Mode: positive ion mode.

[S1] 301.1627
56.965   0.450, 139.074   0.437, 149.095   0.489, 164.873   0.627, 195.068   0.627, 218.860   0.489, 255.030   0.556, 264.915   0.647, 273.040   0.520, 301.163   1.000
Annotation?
Unassigned. RT = 4.8 min

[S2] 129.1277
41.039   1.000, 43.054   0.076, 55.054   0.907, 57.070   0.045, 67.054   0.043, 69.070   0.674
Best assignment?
Ion C8H17O+, likely [M+H]+ of C8H16O; structure open. RT = 4.8 min.
Candidates for C8H16O [M+H]+, with the chance of each: Octanal, CCCCCCCC=O (7%); 2-Ethylhexanal, CCCCC(C=O)CC (6%); other (87%)

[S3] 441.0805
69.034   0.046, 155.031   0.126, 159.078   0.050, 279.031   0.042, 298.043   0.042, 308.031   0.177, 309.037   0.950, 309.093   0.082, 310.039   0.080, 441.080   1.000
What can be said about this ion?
Peaks explained: 309.037 C15H10NaO6+, 159.078 C9H12NaO+, 155.031 C5H8NaO4+. Ion C20H18NaO10+, likely [M+Na]+ of C20H18O10; structure open. RT = 4.8 min.
Candidates for C20H18O10 [M+Na]+, with the chance of each: Kaempferol-3-O-arabinoside, O=c1c(OC2OCC(O)C(O)C2O)c(-c2ccc(O)cc2)oc2cc(O)cc(O)c12 (6%); Juglanin, O=c1c(OC2OC(CO)C(O)C2O)c(-c2ccc(O)cc2)oc2cc(O)cc(O)c12 (6%); other (88%)

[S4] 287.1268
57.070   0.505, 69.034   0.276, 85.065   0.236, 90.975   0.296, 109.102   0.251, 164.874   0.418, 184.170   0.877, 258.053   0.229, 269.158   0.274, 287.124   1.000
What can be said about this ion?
Small ions: 109.102 C8H13+, 85.065 C5H9O+, 69.034 C4H5O+, 57.070 C4H9+. RT = 4.9 min

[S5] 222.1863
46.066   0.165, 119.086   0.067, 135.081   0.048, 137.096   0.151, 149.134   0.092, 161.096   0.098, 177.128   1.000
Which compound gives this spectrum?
Main product ions: 177.128 C12H17O+, 46.066 C2H8N+. Ion C14H24NO+, likely [M+H]+ of C14H23NO; structure open. RT = 4.9 min.
Candidates for C14H23NO [M+H]+, with the chance of each: 2-tert-butyl-6-[(dimethylamino)methyl]-4-methylphenol, Cc1cc(CN(C)C)c(O)c(C(C)(C)C)c1 (13%); 4-tert-butyl-2-[(dimethylamino)methyl]-6-methylphenol, Cc1cc(C(C)(C)C)cc(CN(C)C)c1O (3%); other (84%)

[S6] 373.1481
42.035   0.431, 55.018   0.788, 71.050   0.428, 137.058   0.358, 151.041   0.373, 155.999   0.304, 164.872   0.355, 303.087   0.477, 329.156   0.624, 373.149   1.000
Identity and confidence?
Losses from the precursor: CO2 to 329.156. Small ions: 71.050 C4H7O+, 55.018 C3H3O+, 42.035 C2H4N+. RT = 5.0 min

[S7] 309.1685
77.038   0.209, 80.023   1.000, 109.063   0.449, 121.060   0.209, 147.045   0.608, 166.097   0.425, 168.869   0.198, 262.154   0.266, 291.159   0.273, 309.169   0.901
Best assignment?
Peaks explained: 291.159 C15H24NaO4+, 147.045 C9H7O2+, 109.063 C5H10NaO+, 77.038 C6H5+. Ion formula probably C15H26NaO5+. RT = 5.0 min

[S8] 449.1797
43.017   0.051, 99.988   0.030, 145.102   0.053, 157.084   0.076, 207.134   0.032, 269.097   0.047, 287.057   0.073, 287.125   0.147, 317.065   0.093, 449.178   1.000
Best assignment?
Fragment formulas: 317.065 C14H14NaO7+, 287.125 C15H20NaO4+, 157.084 C6H14NaO3+, 145.102 C11H13+. Ion formula probably C21H30NaO9+. RT = 5.0 min

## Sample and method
Method: positive ESI, C18, iterative data-dependent MS/MS, collision energy 20 eV
Run type: pooled QC
Project: Apple Fruit Methanolic Extraction of Metabolites - Data Dependent LC-MSMS
